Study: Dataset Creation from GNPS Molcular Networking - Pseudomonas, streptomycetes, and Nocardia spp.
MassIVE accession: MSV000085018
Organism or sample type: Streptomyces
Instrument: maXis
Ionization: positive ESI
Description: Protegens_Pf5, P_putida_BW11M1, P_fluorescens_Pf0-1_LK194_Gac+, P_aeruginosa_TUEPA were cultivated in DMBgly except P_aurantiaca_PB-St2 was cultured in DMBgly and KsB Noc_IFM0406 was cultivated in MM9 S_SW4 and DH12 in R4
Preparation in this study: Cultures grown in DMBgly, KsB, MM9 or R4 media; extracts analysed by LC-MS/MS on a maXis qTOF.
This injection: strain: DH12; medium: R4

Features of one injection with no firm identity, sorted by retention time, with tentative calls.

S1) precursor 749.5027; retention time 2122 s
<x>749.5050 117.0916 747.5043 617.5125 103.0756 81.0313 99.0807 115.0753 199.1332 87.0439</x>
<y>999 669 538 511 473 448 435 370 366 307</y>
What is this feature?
Low-mass fragments fit 117.0916 C6H13O2+, 115.0753 C6H11O2+, 103.0756 C5H11O2+, 99.0807 C6H11O+, 87.0439 C4H7O2+. Formula: undetermined. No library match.

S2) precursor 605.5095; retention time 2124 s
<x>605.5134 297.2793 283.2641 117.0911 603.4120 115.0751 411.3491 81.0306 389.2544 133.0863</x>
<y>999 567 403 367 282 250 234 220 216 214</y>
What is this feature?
Low-mass fragments fit 133.0863 C6H13O3+, 117.0911 C6H13O2+. Often a marker: 133.0863 (polyethylene glycol unit); isomers are possible. Candidate ion formulas, none certain: C33H69N2O7+, score 0.19. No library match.

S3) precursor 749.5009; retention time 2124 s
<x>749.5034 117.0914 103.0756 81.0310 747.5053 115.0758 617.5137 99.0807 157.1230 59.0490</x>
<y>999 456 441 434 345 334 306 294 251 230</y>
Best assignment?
Low-mass fragments fit 157.1230 C9H17O2+, 117.0914 C6H13O2+, 115.0758 C6H11O2+, 103.0756 C5H11O2+, 99.0807 C6H11O+, 59.0490 C3H7O+. Formula: undetermined. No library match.

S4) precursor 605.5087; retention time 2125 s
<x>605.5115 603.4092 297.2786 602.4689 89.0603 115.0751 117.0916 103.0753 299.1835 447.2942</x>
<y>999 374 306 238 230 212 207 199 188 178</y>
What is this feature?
Low-mass fragments fit 117.0916 C6H13O2+, 103.0753 C5H11O2+, 89.0603 C4H9O2+. Often a marker: 89.0603 (polyethylene glycol unit); isomers are possible. Formula: undetermined. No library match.

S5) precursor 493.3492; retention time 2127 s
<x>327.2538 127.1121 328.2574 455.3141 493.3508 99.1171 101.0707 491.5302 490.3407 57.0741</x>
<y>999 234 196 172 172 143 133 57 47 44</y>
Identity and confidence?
Ion formula probably C27H50NaO6+.
Peaks:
- 493.3508 C27H50NaO6+ precursor
- 327.2538 C19H35O4+
- 127.1121 C8H15O+
- 99.1171 C7H15+

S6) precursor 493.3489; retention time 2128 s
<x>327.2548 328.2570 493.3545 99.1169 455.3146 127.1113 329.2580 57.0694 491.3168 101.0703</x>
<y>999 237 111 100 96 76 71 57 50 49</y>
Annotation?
Ion formula probably C27H50NaO6+.
Peaks:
- 493.3545 C27H50NaO6+ precursor
- 327.2548 C19H35O4+
- 127.1113 C8H15O+
- 99.1169 C7H15+
- 57.0694 C4H9+

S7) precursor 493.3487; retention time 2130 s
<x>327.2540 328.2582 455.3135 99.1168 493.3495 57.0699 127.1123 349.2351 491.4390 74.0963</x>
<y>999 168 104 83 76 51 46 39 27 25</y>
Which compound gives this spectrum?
Ion formula probably C27H50NaO6+.
Peaks:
- 493.3495 C27H50NaO6+ precursor
- 327.2540 C19H35O4+
- 127.1123 C8H15O+
- 99.1168 C7H15+
- 57.0699 C4H9+

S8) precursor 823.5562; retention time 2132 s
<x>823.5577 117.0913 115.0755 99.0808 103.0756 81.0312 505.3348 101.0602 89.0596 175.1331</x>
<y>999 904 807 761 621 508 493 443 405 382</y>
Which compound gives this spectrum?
Low-mass fragments fit 117.0913 C6H13O2+, 115.0755 C6H11O2+, 103.0756 C5H11O2+, 101.0602 C5H9O2+, 99.0808 C6H11O+, 89.0596 C4H9O2+. Often a marker: 89.0596 (polyethylene glycol unit); isomers are possible. Formula: undetermined. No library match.

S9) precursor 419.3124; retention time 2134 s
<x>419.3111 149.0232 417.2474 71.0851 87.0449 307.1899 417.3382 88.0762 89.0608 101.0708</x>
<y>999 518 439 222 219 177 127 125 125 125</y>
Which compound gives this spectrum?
Low-mass fragments fit 101.0708 C4H9N2O+, 88.0762 C4H10NO+, 71.0851 C5H11+. Formula: undetermined. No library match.

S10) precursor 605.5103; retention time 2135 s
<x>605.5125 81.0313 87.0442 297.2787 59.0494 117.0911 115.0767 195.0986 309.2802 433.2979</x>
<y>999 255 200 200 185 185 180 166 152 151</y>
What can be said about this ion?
Low-mass fragments fit 117.0911 C6H13O2+, 87.0442 C4H7O2+, 59.0494 C3H7O+. Formula: undetermined. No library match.

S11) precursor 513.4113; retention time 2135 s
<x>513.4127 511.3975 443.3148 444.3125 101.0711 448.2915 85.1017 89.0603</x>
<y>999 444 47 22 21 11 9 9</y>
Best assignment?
Formula: undetermined. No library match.

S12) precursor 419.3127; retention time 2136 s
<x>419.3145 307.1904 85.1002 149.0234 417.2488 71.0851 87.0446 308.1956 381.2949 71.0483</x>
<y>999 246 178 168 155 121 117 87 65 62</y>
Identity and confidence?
Ion formula probably C24H44NaO4+. This scan alone may not settle the call.

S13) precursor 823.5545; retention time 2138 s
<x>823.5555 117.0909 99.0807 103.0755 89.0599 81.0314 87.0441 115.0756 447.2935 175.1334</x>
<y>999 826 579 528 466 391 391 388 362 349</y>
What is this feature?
Low-mass fragments fit 117.0909 C6H13O2+, 115.0756 C6H11O2+, 103.0755 C5H11O2+, 99.0807 C6H11O+, 89.0599 C4H9O2+, 87.0441 C4H7O2+. Often a marker: 89.0599 (polyethylene glycol unit); isomers are possible. Formula: undetermined. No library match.

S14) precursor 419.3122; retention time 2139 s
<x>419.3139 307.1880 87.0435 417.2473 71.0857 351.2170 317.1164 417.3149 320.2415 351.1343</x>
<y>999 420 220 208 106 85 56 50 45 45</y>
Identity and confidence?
C24H44NaO4+; most likely C24H44O4 as [M+Na]+. No structure assigned.
Peaks:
- 419.3139 C24H44NaO4+ precursor
- 307.1880 C16H28NaO4+
- 87.0435 C4H7O2+
- 71.0857 C5H11+

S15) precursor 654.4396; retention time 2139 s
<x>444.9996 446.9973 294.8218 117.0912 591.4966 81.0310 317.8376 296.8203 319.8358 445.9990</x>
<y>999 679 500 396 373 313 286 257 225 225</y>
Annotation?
Low-mass fragments fit 117.0912 C6H13O2+. Formula: undetermined. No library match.

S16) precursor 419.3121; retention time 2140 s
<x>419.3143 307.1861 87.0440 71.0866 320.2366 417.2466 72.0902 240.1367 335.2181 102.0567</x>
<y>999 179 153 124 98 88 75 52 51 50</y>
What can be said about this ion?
Ion formula probably C24H44NaO4+. This scan alone may not settle the call.

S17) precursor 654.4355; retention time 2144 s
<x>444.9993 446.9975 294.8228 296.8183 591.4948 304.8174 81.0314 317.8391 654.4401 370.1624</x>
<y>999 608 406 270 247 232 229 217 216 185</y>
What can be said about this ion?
Formula: undetermined. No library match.

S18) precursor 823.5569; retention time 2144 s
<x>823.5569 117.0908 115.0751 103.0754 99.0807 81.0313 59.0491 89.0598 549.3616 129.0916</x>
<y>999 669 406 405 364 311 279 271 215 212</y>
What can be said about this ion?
Low-mass fragments fit 129.0916 C7H13O2+, 103.0754 C5H11O2+, 99.0807 C6H11O+, 89.0598 C4H9O2+, 59.0491 C3H7O+. Often a marker: 89.0598 (polyethylene glycol unit); isomers are possible. Formula: undetermined. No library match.

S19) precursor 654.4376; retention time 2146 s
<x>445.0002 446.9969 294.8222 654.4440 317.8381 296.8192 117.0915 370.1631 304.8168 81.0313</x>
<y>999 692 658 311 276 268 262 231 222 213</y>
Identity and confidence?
Low-mass fragments fit 117.0915 C6H13O2+. Formula: undetermined. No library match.

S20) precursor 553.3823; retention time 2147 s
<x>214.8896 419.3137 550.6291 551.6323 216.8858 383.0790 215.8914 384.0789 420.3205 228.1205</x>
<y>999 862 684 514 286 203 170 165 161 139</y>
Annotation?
Formula: undetermined. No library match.

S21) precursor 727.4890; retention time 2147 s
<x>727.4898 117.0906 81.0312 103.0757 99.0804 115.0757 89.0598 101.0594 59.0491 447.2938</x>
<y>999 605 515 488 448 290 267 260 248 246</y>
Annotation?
Low-mass fragments fit 115.0757 C6H11O2+, 103.0757 C5H11O2+, 99.0804 C6H11O+, 89.0598 C4H9O2+, 59.0491 C3H7O+. Often a marker: 89.0598 (polyethylene glycol unit); isomers are possible. Formula: undetermined. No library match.

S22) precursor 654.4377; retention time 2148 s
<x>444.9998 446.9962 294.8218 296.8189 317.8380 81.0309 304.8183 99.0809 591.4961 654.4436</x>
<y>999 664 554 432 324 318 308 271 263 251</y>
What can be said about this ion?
Low-mass fragments fit 99.0809 C6H11O+. Formula: undetermined. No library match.

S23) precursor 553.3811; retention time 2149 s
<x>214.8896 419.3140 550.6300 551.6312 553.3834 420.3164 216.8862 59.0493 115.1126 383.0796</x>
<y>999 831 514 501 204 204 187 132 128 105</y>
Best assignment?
Low-mass fragments fit 115.1126 C7H15O+, 59.0493 C3H7O+. Formula: undetermined. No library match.

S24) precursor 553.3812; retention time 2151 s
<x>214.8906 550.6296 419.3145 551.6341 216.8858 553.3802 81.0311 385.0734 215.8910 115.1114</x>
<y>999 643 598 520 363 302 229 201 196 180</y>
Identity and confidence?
Formula: undetermined. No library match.

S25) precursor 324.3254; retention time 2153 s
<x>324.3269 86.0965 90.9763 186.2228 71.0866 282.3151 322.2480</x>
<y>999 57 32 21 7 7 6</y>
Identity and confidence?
Ion formula probably C21H42NO+.
Peaks:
- 324.3269 C21H42NO+ precursor
- 282.3151 C19H40N+ loss of C2H2O
- 186.2228 C12H28N+
- 86.0965 C5H12N+
- 71.0866 C5H11+

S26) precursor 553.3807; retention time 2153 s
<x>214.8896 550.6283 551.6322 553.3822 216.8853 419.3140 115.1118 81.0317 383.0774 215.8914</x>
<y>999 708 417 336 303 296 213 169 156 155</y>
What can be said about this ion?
Low-mass fragments fit 115.1118 C7H15O+. Formula: undetermined. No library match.

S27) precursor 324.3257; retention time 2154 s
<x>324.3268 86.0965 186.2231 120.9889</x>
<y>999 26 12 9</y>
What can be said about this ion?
[M+H]+ of C21H41NO; a weak lead is 1-piperidin-1-ylhexadecan-1-one, CCCCCCCCCCCCCCCC(=O)N1CCCCC1 or something close to it.
Candidates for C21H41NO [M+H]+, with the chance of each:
- 1-piperidin-1-ylhexadecan-1-one, CCCCCCCCCCCCCCCC(=O)N1CCCCC1, p=0.56
- something else, p=0.44
Peaks:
- 324.3268 C21H42NO+ precursor
- 86.0965 C5H12N+

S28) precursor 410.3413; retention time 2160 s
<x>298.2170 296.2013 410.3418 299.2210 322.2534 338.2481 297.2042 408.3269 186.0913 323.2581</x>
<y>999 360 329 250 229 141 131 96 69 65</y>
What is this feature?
Ion formula probably C28H44NO+.
Peaks:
- 410.3418 C28H44NO+ precursor
- 338.2481 C23H32NO+ loss of C5H12
- 322.2534 C23H32N+ loss of C5H12O
- 298.2170 C20H28NO+
- 296.2013 C20H26NO+
- 186.0913 C12H12NO+

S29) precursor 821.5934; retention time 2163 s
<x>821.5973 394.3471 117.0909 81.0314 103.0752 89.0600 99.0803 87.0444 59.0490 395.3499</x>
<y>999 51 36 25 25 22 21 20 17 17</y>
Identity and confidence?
Low-mass fragments fit 103.0752 C5H11O2+, 89.0600 C4H9O2+, 87.0444 C4H7O2+, 59.0490 C3H7O+. Often a marker: 89.0600 (polyethylene glycol unit); isomers are possible. Formula: undetermined. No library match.

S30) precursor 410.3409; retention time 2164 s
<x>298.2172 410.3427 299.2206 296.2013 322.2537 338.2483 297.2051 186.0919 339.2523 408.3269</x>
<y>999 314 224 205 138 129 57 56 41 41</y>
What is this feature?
Ion formula probably C28H44NO+.
Peaks:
- 410.3427 C28H44NO+ precursor
- 338.2483 C23H32NO+ loss of C5H12
- 322.2537 C23H32N+ loss of C5H12O
- 298.2172 C20H28NO+
- 296.2013 C20H26NO+
- 186.0919 C12H12NO+

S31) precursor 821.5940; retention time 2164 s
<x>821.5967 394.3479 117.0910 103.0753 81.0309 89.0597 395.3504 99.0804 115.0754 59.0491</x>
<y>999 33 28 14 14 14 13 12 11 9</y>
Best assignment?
Low-mass fragments fit 117.0910 C6H13O2+, 115.0754 C6H11O2+, 103.0753 C5H11O2+, 99.0804 C6H11O+, 89.0597 C4H9O2+, 59.0491 C3H7O+. Often a marker: 89.0597 (polyethylene glycol unit); isomers are possible. Formula: undetermined. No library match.

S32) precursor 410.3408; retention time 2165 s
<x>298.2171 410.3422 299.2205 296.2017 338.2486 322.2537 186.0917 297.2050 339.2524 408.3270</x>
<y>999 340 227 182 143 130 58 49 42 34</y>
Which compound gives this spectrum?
Ion formula probably C28H44NO+.
Peaks:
- 410.3422 C28H44NO+ precursor
- 338.2486 C23H32NO+ loss of C5H12
- 322.2537 C23H32N+ loss of C5H12O
- 298.2171 C20H28NO+
- 296.2017 C20H26NO+
- 186.0917 C12H12NO+

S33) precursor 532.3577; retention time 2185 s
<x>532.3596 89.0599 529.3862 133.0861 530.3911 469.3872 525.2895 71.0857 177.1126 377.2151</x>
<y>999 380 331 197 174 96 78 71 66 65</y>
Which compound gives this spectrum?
Low-mass fragments fit 133.0861 C6H13O3+, 89.0599 C4H9O2+, 71.0857 C5H11+. Often a marker: 133.0861 (polyethylene glycol unit), 89.0599 (polyethylene glycol unit); isomers are possible. Formula: undetermined. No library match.

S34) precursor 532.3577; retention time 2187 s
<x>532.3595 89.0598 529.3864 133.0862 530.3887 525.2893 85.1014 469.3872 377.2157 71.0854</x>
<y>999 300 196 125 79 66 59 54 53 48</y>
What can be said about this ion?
Low-mass fragments fit 133.0862 C6H13O3+, 89.0598 C4H9O2+, 85.1014 C6H13+, 71.0854 C5H11+. Often a marker: 133.0862 (polyethylene glycol unit), 89.0598 (polyethylene glycol unit); isomers are possible. Formula: undetermined. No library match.
